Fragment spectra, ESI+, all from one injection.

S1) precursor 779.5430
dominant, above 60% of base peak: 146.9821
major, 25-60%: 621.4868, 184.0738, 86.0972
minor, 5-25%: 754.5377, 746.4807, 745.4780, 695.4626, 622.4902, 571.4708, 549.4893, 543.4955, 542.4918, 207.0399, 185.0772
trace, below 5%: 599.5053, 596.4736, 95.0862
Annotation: Reads as multiply charged ion. Another ion of the same compound would help confirm this. It comes off at 9.8 min. Collision energy 27.5.

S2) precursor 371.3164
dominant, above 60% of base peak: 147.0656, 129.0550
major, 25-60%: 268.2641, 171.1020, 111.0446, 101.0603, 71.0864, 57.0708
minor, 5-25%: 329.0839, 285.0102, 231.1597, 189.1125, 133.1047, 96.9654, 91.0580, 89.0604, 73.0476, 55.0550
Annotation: [M+H]+ of C22H42O4; best candidate, uncertain: Di(2-ethylhexyl) adipate, CCCCC(CC)COC(=O)CCCCC(=O)OCC(CC)CCCC. Likely class: Fatty Acyls. It comes off at 9.6 min. Collision energy 27.5.
Peaks: 231.1597: C12H23O4+ | 189.1125: C9H17O4+ | 171.1020: C9H15O3+ | 147.0656: C6H11O4+ | 129.0550: C6H9O3+ | 111.0446: C6H7O2+ | 101.0603: C5H9O2+ | 71.0864: C5H11+ | 57.0708: C4H9+ | 55.0550: C4H7+
Candidates for C22H42O4 [M+H]+, with the chance of each: Di(2-ethylhexyl) adipate, CCCCC(CC)COC(=O)CCCCC(=O)OCC(CC)CCCC: 0.67 | Dioctyl adipate, CCCCCCCCOC(=O)CCCCC(=O)OCCCCCCCC: 0.08 | none of these: 0.25

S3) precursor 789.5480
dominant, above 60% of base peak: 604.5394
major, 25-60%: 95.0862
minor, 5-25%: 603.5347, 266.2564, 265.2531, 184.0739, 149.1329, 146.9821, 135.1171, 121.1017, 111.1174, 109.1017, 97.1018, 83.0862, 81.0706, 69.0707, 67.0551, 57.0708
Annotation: Composition C42H79NO10P+; not identified further. Likely class: Glycerophospholipids. The selected precursor is its M+1 isotope peak. It comes off at 9.6 min. Collision energy 27.5.

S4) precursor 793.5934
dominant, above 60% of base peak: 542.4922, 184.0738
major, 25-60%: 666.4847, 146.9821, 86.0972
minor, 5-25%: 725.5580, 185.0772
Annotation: Composition C46H83NO7P+; not identified further. The selected precursor is its M+1 isotope peak. It comes off at 9.8 min. Collision energy 27.5.

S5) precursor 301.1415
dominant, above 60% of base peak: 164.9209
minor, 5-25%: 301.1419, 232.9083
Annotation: Composition C16H22NaO4+; not identified further. Another ion of the same compound would help confirm this. Some main peaks are unassigned, so the spectrum may be mixed. It comes off at 9.6 min. Collision energy 27.5.

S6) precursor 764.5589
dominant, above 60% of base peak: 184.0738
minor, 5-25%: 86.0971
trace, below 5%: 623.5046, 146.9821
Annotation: Probably PC O-36:6, C44H78NO7P, as [M+H]+. It comes off at 9.7 min. Collision energy 27.5.
Peaks: 184.0738: C5H15NO4P+ | 86.0971: C5H12N+

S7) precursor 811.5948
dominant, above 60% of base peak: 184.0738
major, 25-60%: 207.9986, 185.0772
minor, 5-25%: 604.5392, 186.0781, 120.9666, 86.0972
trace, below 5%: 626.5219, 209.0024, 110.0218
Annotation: Best ion formula, uncertain: C45H84N2O8P+. Another ion of the same compound would help confirm this. It comes off at 9.7 min. Collision energy 27.5.

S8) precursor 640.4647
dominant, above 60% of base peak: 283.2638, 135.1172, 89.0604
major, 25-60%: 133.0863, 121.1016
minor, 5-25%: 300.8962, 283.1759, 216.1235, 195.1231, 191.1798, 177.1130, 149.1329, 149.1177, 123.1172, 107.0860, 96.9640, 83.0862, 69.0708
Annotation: Best ion formula, uncertain: C32H66NO11+. This spectrum alone may not be enough to confirm it. It comes off at 9.6 min. Collision energy 27.5.
Peaks: 283.2638: C18H35O2+ | 283.1759: C12H27O7+ | 216.1235: C10H18NO4+ | 195.1231: C8H19O5+ | 191.1798: C14H23+ | 177.1130: C8H17O4+ | 149.1329: C11H17+ | 149.1177: C7H17O3+ | 135.1172: C10H15+ | 133.0863: C6H13O3+ | 123.1172: C9H15+ | 121.1016: C9H13+ | 107.0860: C8H11+ | 89.0604: C4H9O2+ | 83.0862: C6H11+ | 69.0708: C5H9+

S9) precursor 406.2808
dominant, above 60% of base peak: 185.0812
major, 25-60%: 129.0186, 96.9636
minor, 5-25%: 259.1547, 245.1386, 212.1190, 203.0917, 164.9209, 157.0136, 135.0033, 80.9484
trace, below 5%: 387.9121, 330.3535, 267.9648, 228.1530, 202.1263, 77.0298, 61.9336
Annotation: [M+NH4]+ of C20H36O7; a weak lead is CCCCCCOC(=O)C(O)(CC(=O)OCCCC)CC(=O)OCCCC or something close to it. Likely class: Carboxylic acids and derivatives. It comes off at 9.7 min. Collision energy 27.5.
Peaks: 259.1547: C13H23O5+ | 245.1386: C12H21O5+ | 203.0917: C9H15O5+ | 185.0812: C9H13O4+ | 157.0136: C6H5O5+ | 129.0186: C5H5O4+
Candidates for C20H36O7 [M+NH4]+, with the chance of each: CCCCCCOC(=O)C(O)(CC(=O)OCCCC)CC(=O)OCCCC: 0.41 | CCCCCCOC(=O)CC(O)(CC(=O)OCCCC)C(=O)OCCCC (in silico): 0.07 | none of these: 0.52

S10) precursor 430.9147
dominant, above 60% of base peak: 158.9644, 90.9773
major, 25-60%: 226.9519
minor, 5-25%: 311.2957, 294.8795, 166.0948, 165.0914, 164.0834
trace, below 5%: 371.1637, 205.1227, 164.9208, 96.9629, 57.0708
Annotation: Likely salt cluster ion: C6H6O12Na7+. It comes off at 9.6 min. Collision energy 27.5.

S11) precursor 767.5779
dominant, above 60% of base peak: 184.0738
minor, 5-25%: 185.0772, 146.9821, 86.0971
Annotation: Composition C44H81NO7P+; not identified further. Likely class: Glycerophospholipids. The selected precursor is its M+1 isotope peak. It comes off at 9.8 min. Collision energy 27.5.

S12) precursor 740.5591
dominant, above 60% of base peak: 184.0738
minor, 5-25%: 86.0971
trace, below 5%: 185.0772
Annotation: Probably PC O-34:4, C42H78NO7P, as [M+H]+. It comes off at 9.8 min. Collision energy 27.5.
Peaks: 184.0738: C5H15NO4P+ | 86.0971: C5H12N+

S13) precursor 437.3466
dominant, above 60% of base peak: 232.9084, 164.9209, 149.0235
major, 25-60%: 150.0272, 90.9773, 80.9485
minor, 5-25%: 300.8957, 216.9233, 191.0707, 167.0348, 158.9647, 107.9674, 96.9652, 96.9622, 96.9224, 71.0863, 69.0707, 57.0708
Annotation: Composition C26H46NO4+; not identified further. The selected precursor is its M+1 isotope peak. It comes off at 9.6 min. Collision energy 27.5.

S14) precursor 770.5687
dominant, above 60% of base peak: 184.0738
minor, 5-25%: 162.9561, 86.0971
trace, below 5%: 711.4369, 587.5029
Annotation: Best ion formula, uncertain: C43H81NO8P+. The spectrum may be mixed. It comes off at 9.8 min. Collision energy 27.5.
Peaks: 184.0738: C5H15NO4P+ | 86.0971: C5H12N+

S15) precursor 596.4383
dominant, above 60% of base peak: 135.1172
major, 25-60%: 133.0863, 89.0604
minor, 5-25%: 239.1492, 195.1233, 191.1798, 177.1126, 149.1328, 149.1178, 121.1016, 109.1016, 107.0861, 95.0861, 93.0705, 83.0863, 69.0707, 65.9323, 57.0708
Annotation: Best ion formula, uncertain: C30H62NO10+. It comes off at 9.6 min. Collision energy 27.5.
Peaks: 239.1492: C10H23O6+ | 195.1233: C8H19O5+ | 191.1798: C14H23+ | 177.1126: C8H17O4+ | 149.1328: C11H17+ | 149.1178: C7H17O3+ | 135.1172: C10H15+ | 133.0863: C6H13O3+ | 121.1016: C9H13+ | 109.1016: C8H13+ | 107.0861: C8H11+ | 95.0861: C7H11+ | 93.0705: C7H9+ | 89.0604: C4H9O2+ | 83.0863: C6H11+ | 69.0707: C5H9+ | 57.0708: C4H9+

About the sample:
Organism or sample type: Homo sapiens
Mass spectrometer: Thermo Q Exactive Orbitrap
Preparation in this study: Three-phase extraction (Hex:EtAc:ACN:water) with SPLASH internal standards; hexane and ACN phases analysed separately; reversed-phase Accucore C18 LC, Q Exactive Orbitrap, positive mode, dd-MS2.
Clinical group: healthy
Extract: acetonitrile phase (polar lipids)
Material: adipose tissue
Sample metadata: extraction phase: ACN; sample source: Gluteal WAT
Study: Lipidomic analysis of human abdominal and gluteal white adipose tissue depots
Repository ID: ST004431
